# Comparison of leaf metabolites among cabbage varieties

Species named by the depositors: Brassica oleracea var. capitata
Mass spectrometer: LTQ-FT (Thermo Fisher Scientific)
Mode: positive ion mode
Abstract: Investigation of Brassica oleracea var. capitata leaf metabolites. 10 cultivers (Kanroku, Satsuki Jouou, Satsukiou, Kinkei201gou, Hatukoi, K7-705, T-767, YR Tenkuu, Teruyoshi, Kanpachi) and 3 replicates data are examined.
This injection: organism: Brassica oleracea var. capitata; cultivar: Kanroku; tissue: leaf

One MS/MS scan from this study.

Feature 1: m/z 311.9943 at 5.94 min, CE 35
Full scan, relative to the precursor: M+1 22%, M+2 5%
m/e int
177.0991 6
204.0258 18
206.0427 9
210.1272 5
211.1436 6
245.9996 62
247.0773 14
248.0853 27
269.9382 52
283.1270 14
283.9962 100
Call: Reads as inorganic or metal-containing ion. A better scan would help confirm this. (p = 0.78)
